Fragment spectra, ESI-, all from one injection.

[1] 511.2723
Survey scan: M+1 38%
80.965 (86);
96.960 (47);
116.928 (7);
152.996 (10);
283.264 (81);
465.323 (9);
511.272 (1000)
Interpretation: Tentative formulas, best first: C27H43O7S- 0.24. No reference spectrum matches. Elutes at 5.0 min. Collision energy 30.

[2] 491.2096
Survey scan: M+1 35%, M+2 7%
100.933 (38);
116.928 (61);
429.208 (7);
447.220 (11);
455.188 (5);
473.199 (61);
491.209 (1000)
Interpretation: Mass differences fit H2O to 473.199, CO2 to 447.220. No formula scored well. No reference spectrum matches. Elutes at 5.0 min. Collision energy 30.

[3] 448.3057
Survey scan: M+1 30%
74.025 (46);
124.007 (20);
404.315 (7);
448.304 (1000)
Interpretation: Mass differences fit CO2 to 404.315. Tentatively Glycoursodeoxycholic acid, CC(CCC(=O)NCC(=O)O)C1CCC2C3C(O)CC4CC(O)CCC4(C)C3CCC12C or a related isomer (C26H43NO5, [M-H]-). Elutes at 5.0 min. Collision energy 30.
Structure candidates for C26H43NO5 [M-H]-, most likely first: 30% glycodeoxycholic acid, CC(CCC(=O)NCC(=O)O)C1CCC2C3CCC4CC(O)CCC4(C)C3CC(O)C12C | 10% Glycohyodeoxycholic acid, CC(CCC(=O)NCC(=O)O)C1CCC2C3CC(O)C4CC(O)CCC4(C)C3CCC12C | 4% Glycoursodeoxycholic acid, CC(CCC(=O)NCC(=O)O)C1CCC2C3C(O)CC4CC(O)CCC4(C)C3CCC12C | 3% CC(CCC(=O)O)C1CCC2C3C(O)CC4CC(OC(=O)CN)CCC4(C)C3CCC12C | 53% not listed

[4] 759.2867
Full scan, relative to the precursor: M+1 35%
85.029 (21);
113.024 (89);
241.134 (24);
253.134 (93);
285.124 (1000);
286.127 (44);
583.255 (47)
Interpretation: C39H43N4O12-; most likely C39H44N4O12 as [M-H]-. No structure assigned. Likely class: Tetrapyrroles and derivatives. Elutes at 5.0 min. Collision energy 30.
Structure candidates for C39H44N4O12 [M-H]-, most likely first: 22% mono(glucosyluronic acid)bilirubin, C=CC1=C(C)C(=Cc2[nH]c(Cc3[nH]c(C=C4NC(=O)C(C)=C4C=C)c(C)c3CCC(=O)OC3OC(C(=O)O)C(O)C(O)C3O)c(CCC(=O)O)c2C)NC1=O | 19% Bilirubin glucuronide, C=CC1=C(C)C(=Cc2[nH]c(Cc3[nH]c(C=C4NC(=O)C(C)=C4C=C)c(C)c3CCC(=O)O)c(CCC(=O)OC3OC(C(=O)O)C(O)C(O)C3O)c2C)NC1=O | 59% not listed

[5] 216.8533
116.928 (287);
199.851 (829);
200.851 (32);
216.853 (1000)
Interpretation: Reads as inorganic or metal-containing ion. Elutes at 5.0 min. Collision energy 30.

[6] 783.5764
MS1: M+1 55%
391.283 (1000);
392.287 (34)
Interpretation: Ion formula C48H79O8-; adduct and structure open. Elutes at 5.0 min. Collision energy 30.

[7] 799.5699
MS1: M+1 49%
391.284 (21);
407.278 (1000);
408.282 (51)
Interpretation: Best ion formula, uncertain: C48H79O9-. Elutes at 5.0 min. Collision energy 30.

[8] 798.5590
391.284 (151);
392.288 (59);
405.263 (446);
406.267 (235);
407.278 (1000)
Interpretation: C48H77O9-; most likely C48H78O9 as [M-H]-. No structure assigned. Likely class: Steroids and steroid derivatives. The selected precursor is its M+1 isotope peak. Elutes at 5.0 min. Collision energy 30.

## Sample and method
Species: Mus musculus
Acquired on: Thermo Orbitrap Exploris 120
Study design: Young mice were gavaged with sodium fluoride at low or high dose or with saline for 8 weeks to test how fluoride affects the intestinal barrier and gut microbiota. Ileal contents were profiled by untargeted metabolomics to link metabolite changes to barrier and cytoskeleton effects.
Material: ileal contents
Extract: 80% methanol-water
Treatment: saline control (gavage)
Strain: C57BL/6J
Dose: 0 mg/kg
Time: 8 weeks
Dataset: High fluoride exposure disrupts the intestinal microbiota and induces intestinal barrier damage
